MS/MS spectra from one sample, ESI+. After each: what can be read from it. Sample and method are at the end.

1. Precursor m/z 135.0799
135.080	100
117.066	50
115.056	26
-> Ion formula C9H11O+; adduct and structure open. A better scan would help confirm this. Eluted at 5.6 min.

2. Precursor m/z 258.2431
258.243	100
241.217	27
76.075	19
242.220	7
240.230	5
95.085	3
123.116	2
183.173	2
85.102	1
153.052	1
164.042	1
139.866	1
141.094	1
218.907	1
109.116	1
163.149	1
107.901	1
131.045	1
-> Ion C15H32NO2+, likely [M+H]+ of C15H31NO2; structure open. A better scan would help confirm this. (p = 0.79). Eluted at 5.6 min.
Candidates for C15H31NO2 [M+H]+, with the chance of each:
- NAE 13:0, CCCCCCCCCCCCC(=O)NCCO, p=27%
- not listed, p=73%
Fragment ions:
- 76.075 = C3H10NO+
- 85.102 = C6H13+
- 95.085 = C7H11+
- 123.116 = C9H15+
- 163.149 = C12H19+ loss of C3H13NO2
- 183.173 = C12H23O+ loss of C3H9NO
- 241.217 = C15H29O2+ loss of NH3
- 258.243 = C15H32NO2+ (precursor)

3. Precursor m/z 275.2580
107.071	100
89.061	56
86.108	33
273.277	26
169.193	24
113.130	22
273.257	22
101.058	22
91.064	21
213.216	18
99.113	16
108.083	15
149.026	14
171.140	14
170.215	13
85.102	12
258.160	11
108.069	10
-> Best ion formula, uncertain: C16H35O3+. Eluted at 5.7 min.

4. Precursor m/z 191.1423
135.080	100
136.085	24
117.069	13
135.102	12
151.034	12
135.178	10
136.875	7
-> Best ion formula, uncertain: C13H19O+. A better scan would help confirm this. (p = 0.70). Eluted at 5.6 min.
Fragment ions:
- 117.069 = C9H9+ loss of C4H10O
- 135.080 = C9H11O+ loss of C4H8

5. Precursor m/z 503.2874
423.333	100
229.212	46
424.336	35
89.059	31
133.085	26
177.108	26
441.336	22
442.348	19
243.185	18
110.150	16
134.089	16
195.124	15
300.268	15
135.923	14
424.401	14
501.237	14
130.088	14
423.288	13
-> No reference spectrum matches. Formula: undetermined. By mass alone: 89.059 C4H9O2+. Possible markers: 89.059 (polyethylene glycol unit). Eluted at 5.5 min.

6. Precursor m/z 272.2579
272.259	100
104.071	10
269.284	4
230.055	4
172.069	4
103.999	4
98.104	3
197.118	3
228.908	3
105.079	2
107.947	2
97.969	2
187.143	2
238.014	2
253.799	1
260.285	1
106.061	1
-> Best ion formula, uncertain: C16H34NO2+. Eluted at 5.7 min.

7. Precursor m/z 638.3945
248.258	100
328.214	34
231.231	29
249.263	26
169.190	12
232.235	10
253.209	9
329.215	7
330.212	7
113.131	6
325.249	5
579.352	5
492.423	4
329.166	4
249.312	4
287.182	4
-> Best ion formula, uncertain: C28H64NO10S2+. Another ion of the same compound would help confirm this. Much of the strong signal is not assigned to this ion. Eluted at 5.6 min.

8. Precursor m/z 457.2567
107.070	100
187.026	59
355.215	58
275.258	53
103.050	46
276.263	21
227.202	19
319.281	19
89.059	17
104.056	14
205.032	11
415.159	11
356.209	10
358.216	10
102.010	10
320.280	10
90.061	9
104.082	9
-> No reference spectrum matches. Formula: undetermined. By mass alone: 107.070 C4H11O3+, 104.082 C3H10N3O+, 89.059 C4H9O2+. Possible markers: 89.059 (polyethylene glycol unit). Eluted at 5.7 min.

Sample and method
Organism listed for the study: Homo sapiens
Mass spectrometer: maXis
Run details: material: personal beauty product; method: UPLC-Q-TOF maXis positive mode
Dataset: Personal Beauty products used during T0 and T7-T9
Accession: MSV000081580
